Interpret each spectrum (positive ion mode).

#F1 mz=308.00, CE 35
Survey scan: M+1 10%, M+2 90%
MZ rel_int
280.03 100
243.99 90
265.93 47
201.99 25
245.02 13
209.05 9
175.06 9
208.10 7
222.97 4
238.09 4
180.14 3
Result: Reads as inorganic or metal-containing ion. This scan alone may not settle the call. Confidence 0.78. RT 261 s.

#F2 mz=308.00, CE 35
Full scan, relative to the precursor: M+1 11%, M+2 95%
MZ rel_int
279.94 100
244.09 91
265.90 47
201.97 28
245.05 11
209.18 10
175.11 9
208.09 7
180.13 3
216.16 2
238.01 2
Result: Reads as inorganic or metal-containing ion. This scan alone may not settle the call. Confidence 0.78. RT 256 s.

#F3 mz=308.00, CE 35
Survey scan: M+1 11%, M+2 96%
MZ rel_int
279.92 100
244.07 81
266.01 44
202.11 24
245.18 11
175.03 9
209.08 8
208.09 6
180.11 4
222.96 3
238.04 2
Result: Reads as inorganic or metal-containing ion. This scan alone may not settle the call. Confidence 0.78. RT 259 s.

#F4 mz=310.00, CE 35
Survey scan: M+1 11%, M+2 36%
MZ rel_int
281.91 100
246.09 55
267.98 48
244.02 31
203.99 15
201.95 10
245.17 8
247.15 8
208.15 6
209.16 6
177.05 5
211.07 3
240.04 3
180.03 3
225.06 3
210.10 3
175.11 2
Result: Reads as inorganic or metal-containing ion. This scan alone may not settle the call. Confidence 0.78. RT 258 s.

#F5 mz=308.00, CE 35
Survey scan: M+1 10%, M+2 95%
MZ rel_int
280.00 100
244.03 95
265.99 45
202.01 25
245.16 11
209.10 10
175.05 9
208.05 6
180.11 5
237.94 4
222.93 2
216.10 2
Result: Reads as inorganic or metal-containing ion. This scan alone may not settle the call. Confidence 0.78. RT 255 s.

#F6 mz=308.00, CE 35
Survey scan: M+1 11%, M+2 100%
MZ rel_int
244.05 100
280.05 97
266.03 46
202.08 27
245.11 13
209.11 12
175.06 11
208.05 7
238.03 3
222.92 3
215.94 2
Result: Reads as inorganic or metal-containing ion. This scan alone may not settle the call. Confidence 0.78. RT 258 s.

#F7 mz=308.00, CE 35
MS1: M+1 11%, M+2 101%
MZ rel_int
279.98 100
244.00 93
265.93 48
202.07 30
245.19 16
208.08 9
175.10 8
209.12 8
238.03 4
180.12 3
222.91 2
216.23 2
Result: Reads as inorganic or metal-containing ion. This scan alone may not settle the call. Confidence 0.78. RT 267 s.

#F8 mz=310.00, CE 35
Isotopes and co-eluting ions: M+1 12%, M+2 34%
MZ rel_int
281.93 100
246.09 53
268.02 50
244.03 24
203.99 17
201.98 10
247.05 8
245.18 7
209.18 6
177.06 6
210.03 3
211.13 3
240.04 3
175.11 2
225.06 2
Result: Reads as inorganic or metal-containing ion. This scan alone may not settle the call. Confidence 0.78. RT 267 s.

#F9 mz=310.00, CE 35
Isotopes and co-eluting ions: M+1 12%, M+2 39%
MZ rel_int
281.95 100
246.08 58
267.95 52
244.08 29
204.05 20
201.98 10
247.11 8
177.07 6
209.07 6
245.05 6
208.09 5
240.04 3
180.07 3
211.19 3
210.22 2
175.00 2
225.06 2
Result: Reads as inorganic or metal-containing ion. This scan alone may not settle the call. Confidence 0.78. RT 253 s.

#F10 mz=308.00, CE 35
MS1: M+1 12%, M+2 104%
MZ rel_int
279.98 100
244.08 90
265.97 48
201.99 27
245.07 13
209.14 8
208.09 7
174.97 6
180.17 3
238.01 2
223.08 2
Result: Reads as inorganic or metal-containing ion. This scan alone may not settle the call. Confidence 0.78. RT 270 s.

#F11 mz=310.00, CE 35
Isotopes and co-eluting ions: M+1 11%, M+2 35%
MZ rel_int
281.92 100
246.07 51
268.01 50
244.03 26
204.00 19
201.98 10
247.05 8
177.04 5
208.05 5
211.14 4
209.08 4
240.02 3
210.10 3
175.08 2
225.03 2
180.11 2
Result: Reads as inorganic or metal-containing ion. This scan alone may not settle the call. Confidence 0.78. RT 259 s.

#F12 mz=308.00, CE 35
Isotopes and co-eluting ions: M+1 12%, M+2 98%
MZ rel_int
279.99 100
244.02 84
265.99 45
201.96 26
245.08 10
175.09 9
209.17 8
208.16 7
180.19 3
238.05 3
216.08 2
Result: Reads as inorganic or metal-containing ion. This scan alone may not settle the call. Confidence 0.78. RT 262 s.

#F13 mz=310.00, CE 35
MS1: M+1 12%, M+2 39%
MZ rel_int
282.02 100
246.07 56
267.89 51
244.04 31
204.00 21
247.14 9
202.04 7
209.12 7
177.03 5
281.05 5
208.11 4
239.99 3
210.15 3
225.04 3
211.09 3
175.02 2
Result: Reads as inorganic or metal-containing ion. This scan alone may not settle the call. Confidence 0.78. RT 268 s.

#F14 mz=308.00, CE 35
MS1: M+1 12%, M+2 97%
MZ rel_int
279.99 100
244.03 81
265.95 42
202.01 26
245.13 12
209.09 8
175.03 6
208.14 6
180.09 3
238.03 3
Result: Reads as inorganic or metal-containing ion. This scan alone may not settle the call. Confidence 0.78. RT 268 s.

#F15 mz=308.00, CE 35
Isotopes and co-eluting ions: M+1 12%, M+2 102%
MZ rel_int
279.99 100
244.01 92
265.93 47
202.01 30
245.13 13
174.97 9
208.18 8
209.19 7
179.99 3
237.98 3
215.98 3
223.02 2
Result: Reads as inorganic or metal-containing ion. This scan alone may not settle the call. Confidence 0.78. RT 265 s.

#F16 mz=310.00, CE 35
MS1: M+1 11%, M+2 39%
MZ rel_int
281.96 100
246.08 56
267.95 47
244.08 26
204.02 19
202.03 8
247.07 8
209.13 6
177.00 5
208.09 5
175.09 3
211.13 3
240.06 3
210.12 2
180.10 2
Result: Reads as inorganic or metal-containing ion. Confidence 0.80. RT 256 s.

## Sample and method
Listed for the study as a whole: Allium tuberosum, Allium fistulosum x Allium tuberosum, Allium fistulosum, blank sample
Acquired on: LTQ-FT (Thermo Fisher Scientific)
Run details: tissue: leaf; organism: Allium fistulosum x Allium tuberosum; cultivar: Nakamidori
Project: Comaparaive metabolite analysis of three Allium species
